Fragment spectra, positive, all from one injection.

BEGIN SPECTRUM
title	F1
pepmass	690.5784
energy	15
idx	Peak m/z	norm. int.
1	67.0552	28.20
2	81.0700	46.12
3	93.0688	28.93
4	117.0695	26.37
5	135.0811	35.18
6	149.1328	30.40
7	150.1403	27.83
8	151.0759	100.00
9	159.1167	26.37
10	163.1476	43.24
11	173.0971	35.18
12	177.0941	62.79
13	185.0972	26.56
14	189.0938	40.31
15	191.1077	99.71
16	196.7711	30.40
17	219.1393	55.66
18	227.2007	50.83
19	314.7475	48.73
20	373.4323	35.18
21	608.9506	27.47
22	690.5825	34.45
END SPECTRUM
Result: By mass alone: 149.1328 C11H17+, 67.0552 C5H7+. Retention time: 26.3 min.

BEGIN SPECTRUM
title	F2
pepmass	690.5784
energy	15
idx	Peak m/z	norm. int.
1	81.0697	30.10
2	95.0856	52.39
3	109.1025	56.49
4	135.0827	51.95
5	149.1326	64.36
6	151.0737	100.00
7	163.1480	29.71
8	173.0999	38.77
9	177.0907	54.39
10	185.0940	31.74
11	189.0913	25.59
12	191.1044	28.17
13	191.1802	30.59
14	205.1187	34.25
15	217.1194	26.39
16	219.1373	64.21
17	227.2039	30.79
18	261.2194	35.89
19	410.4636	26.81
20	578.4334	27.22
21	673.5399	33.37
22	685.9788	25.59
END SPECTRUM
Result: By mass alone: 163.1480 C12H19+, 149.1326 C11H17+, 109.1025 C8H13+, 95.0856 C7H11+. Retention time: 26.3 min.

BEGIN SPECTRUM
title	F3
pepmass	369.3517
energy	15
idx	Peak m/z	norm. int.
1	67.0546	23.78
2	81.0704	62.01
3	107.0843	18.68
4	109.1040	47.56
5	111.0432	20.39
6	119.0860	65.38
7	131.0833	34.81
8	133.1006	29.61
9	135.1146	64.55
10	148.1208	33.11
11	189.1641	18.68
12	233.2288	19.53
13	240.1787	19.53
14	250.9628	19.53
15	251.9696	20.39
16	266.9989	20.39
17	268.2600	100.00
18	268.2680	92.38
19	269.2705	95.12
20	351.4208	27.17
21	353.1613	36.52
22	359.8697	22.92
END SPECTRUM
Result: Best ion formula, uncertain: C27H45+. The call may need more than this one scan. Some main peaks are unassigned, so the spectrum may be mixed. Retention time: 26.4 min.

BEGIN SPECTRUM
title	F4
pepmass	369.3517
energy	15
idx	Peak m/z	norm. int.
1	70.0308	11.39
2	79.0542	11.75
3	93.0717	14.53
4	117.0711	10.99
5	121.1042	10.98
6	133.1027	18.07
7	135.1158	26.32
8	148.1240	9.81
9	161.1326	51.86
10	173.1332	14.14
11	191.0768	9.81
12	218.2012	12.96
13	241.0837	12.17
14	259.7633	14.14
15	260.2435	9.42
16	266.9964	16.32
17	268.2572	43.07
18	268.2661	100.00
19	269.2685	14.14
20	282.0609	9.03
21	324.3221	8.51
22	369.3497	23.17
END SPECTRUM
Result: Best ion formula, uncertain: C27H45+. The call may need more than this one scan. Some main peaks are unassigned, so the spectrum may be mixed. Retention time: 26.4 min.

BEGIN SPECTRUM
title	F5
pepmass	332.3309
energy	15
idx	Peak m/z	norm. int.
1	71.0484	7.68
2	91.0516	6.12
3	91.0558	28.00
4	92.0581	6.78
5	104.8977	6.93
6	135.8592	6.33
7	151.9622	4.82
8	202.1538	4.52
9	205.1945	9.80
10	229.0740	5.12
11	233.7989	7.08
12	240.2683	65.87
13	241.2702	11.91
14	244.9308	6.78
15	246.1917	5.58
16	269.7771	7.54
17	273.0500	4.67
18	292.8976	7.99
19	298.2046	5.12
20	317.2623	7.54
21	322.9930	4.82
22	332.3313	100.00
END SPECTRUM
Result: [M]+ of C23H42N; a weak lead is Benzyl-dimethyl-tetradecylammonium, CCCCCCCCCCCCCC[N+](C)(C)Cc1ccccc1 or something close to it. Retention time: 26.4 min.

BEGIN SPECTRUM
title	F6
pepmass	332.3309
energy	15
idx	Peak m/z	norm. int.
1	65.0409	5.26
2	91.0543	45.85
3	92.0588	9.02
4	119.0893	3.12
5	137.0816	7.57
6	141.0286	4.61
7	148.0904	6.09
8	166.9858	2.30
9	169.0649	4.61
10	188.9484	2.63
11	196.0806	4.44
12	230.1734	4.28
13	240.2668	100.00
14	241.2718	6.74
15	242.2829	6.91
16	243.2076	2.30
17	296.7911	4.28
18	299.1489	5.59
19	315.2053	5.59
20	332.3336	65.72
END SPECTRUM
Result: [M]+ of C23H42N; a weak lead is Benzyl-dimethyl-tetradecylammonium, CCCCCCCCCCCCCC[N+](C)(C)Cc1ccccc1 or something close to it. This scan alone may not settle the call. Retention time: 26.4 min.
Assigned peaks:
  332.3336: C23H42N+ (precursor)
  242.2829: C16H36N+ loss of C7H6
  240.2668: C16H34N+ loss of C7H8
  91.0543: C7H7+
Possible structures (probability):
  52% Benzyl-dimethyl-tetradecylammonium, CCCCCCCCCCCCCC[N+](C)(C)Cc1ccccc1 as [M]+
  11% N-benzylhexadecan-1-amine, CCCCCCCCCCCCCCCCNCc1ccccc1 as [M+H]+
  4% Piptamine(antibiotic), CCCCCCCCCCCCCCCN(C)Cc1ccccc1 as [M+H]+
  33% none of these

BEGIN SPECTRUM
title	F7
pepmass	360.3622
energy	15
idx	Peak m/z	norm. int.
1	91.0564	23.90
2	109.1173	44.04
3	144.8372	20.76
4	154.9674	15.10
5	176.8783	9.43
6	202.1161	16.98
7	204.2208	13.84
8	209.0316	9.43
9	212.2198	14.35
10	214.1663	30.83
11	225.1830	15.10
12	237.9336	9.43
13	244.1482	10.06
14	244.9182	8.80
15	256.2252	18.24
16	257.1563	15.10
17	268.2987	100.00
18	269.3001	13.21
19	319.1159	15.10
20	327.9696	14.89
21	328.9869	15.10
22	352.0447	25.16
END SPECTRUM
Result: [M]+ of C25H46N; a weak lead is Cetalkonium, CCCCCCCCCCCCCCCC[N+](C)(C)Cc1ccccc1 or something close to it. Some main peaks are unassigned, so the spectrum may be mixed. Retention time: 26.4 min.

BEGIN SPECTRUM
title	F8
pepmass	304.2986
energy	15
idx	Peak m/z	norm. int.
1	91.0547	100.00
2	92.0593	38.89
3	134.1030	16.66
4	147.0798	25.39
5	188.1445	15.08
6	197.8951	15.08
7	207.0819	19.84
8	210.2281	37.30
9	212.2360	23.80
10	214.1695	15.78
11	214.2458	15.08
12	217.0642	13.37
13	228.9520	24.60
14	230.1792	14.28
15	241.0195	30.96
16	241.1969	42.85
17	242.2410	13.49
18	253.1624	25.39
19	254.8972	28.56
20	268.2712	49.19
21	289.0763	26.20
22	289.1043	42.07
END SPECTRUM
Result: Ion formula C21H38N+; adduct and structure open. This scan alone may not settle the call. Some main peaks are unassigned, so the spectrum may be mixed. Retention time: 26.4 min.

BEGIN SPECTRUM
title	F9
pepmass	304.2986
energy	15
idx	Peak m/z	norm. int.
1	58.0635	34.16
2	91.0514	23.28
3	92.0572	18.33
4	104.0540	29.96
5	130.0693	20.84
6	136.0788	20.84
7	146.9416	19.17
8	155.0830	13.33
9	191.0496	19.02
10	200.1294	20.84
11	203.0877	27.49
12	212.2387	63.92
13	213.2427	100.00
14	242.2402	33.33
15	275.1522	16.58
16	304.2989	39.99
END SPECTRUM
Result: [M]+ of C21H38N; a weak lead is Benzododecinium, CCCCCCCCCCCC[N+](C)(C)Cc1ccccc1 or something close to it. Some main peaks are unassigned, so the spectrum may be mixed. Retention time: 26.4 min.

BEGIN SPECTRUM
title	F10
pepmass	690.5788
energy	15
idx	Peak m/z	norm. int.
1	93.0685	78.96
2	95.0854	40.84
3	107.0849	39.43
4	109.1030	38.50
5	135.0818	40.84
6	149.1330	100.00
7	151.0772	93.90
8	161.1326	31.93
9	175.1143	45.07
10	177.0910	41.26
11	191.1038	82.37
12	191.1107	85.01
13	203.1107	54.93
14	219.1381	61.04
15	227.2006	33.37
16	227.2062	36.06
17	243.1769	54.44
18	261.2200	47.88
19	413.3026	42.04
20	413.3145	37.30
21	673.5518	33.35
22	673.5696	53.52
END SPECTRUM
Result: Mass differences fit NH3 to 673.5518. By mass alone: 149.1330 C11H17+. Retention time: 26.5 min.

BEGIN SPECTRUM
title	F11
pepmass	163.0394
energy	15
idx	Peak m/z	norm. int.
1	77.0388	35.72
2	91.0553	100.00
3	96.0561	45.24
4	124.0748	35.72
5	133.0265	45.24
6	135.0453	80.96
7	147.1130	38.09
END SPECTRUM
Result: Best ion formula, uncertain: C9H7O3+. This scan alone may not settle the call. Retention time: 26.5 min.
Assigned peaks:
  135.0453: C8H7O2+ loss of CO
  133.0265: C8H5O2+ loss of CH2O
  91.0553: C7H7+ loss of C2O3
  77.0388: C6H5+ loss of C3H2O3
Possible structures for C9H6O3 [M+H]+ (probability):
  7% 4-Methylphthalic anhydride, Cc1ccc2c(c1)C(=O)OC2=O
  3% c1cc2cocc2c2c1OCO2
  3% furo[3,4-f][1,3]benzodioxole, c1occ2cc3c(cc12)OCO3
  87% none of these

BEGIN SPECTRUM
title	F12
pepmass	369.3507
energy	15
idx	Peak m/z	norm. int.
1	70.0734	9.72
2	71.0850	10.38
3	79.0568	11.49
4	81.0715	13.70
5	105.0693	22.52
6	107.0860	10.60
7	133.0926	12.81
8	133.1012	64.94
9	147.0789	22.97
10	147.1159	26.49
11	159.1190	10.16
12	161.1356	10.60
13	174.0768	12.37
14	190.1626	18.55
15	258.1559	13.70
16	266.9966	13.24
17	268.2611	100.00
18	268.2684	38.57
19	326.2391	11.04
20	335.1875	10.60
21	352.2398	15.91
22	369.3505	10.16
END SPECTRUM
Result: Best ion formula, uncertain: C27H45+. The call may need more than this one scan. Some main peaks are unassigned, so the spectrum may be mixed. Retention time: 26.5 min.

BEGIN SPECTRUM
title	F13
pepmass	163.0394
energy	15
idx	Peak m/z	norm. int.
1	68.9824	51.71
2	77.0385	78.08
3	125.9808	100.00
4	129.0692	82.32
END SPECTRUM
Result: Best ion formula, uncertain: C9H7O3+. This scan alone may not settle the call. Some main peaks are unassigned, so the spectrum may be mixed. Retention time: 26.5 min.

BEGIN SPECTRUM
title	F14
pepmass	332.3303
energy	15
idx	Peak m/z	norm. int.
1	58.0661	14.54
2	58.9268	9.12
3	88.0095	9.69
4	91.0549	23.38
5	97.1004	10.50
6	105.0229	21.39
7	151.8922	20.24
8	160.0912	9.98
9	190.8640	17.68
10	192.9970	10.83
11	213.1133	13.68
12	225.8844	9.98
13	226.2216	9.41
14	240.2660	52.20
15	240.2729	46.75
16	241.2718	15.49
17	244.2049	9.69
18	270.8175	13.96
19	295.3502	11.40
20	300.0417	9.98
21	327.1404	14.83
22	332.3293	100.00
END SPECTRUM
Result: [M]+ of C23H42N; a weak lead is Benzyl-dimethyl-tetradecylammonium, CCCCCCCCCCCCCC[N+](C)(C)Cc1ccccc1 or something close to it. Retention time: 26.6 min.

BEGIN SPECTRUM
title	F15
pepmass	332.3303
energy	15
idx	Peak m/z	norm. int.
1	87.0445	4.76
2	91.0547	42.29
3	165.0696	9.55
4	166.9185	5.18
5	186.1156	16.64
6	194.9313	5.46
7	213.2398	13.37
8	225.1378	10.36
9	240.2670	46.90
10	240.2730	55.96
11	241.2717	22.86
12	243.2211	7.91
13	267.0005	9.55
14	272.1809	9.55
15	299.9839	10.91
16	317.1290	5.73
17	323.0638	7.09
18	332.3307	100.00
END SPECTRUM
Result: Ion formula C23H42N+; adduct and structure open. Retention time: 26.6 min.

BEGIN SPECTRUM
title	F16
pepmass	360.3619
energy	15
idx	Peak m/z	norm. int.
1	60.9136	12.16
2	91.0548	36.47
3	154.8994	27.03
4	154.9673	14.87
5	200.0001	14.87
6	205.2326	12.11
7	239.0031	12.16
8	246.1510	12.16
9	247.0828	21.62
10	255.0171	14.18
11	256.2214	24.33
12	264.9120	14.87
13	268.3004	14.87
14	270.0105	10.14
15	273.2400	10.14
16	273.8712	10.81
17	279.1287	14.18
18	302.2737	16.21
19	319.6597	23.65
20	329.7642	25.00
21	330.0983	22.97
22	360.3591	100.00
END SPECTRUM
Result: [M]+ of C25H46N; a weak lead is Cetalkonium, CCCCCCCCCCCCCCCC[N+](C)(C)Cc1ccccc1 or something close to it. Some main peaks are unassigned, so the spectrum may be mixed. Retention time: 26.6 min.

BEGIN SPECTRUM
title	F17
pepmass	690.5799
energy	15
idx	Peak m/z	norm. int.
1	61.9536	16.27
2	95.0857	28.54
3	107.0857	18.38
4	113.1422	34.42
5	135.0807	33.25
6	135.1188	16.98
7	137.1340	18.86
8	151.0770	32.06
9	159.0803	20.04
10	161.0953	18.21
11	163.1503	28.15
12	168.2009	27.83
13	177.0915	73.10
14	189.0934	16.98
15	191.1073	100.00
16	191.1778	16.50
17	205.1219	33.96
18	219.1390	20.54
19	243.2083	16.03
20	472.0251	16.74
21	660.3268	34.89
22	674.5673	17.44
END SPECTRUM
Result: By mass alone: 107.0857 C8H11+, 95.0857 C7H11+. Retention time: 26.6 min.

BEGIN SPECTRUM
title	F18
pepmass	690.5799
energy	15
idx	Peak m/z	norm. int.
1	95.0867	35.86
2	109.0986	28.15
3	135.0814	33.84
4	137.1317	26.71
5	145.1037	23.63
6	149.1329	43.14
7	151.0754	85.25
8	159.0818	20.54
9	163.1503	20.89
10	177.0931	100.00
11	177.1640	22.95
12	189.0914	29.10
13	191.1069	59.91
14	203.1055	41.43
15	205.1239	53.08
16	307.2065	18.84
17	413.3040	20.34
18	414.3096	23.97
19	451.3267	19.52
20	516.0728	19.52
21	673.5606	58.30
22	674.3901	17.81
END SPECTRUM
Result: By mass alone: 149.1329 C11H17+, 95.0867 C7H11+. Retention time: 26.6 min.

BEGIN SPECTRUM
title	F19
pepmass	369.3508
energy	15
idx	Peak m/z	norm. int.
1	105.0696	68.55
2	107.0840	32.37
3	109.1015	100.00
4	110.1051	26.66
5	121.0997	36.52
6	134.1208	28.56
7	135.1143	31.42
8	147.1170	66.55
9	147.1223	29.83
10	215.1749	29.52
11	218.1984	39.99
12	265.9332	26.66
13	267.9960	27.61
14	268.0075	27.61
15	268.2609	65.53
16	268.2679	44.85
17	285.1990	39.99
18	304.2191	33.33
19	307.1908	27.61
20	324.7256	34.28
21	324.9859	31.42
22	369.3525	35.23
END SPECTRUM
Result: Best ion formula, uncertain: C27H45+. The call may need more than this one scan. Some main peaks are unassigned, so the spectrum may be mixed. Retention time: 26.7 min.

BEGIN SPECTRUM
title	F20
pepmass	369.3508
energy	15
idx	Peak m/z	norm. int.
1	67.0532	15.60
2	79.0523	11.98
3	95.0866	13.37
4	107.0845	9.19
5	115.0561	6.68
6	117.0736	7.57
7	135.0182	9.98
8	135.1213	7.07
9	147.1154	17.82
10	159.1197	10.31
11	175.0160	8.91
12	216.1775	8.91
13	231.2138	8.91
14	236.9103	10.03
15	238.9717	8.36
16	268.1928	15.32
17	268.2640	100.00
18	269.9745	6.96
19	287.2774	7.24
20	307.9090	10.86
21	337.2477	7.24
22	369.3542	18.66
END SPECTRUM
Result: Best ion formula, uncertain: C27H45+. The call may need more than this one scan. Some main peaks are unassigned, so the spectrum may be mixed. Retention time: 26.7 min.

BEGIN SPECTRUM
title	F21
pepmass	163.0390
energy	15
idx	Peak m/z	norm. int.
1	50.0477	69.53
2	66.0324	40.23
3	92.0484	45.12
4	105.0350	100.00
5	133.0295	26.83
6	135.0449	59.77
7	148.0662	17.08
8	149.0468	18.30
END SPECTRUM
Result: Best ion formula, uncertain: C9H7O3+. Some main peaks are unassigned, so the spectrum may be mixed. Retention time: 26.7 min.

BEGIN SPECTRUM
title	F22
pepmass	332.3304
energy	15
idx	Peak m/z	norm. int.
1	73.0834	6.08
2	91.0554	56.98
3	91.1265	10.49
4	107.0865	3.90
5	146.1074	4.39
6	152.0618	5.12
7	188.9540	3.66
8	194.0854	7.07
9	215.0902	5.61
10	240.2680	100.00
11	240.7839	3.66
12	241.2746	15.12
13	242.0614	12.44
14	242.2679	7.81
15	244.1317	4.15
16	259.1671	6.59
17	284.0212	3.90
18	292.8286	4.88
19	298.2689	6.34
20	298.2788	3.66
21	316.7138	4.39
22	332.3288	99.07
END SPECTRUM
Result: [M]+ of C23H42N; a weak lead is Benzyl-dimethyl-tetradecylammonium, CCCCCCCCCCCCCC[N+](C)(C)Cc1ccccc1 or something close to it. Class: Benzene and substituted derivatives. This scan alone may not settle the call. Retention time: 26.7 min.
Assigned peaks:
  332.3288: C23H42N+ (precursor)
  240.2680: C16H34N+ loss of C7H8
  91.0554: C7H7+
Possible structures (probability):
  58% Benzyl-dimethyl-tetradecylammonium, CCCCCCCCCCCCCC[N+](C)(C)Cc1ccccc1 as [M]+
  6% N-benzylhexadecan-1-amine, CCCCCCCCCCCCCCCCNCc1ccccc1 as [M+H]+
  5% Piptamine(antibiotic), CCCCCCCCCCCCCCCN(C)Cc1ccccc1 as [M+H]+
  31% none of these

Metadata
Instrument: Waters SYNAPT G2-S
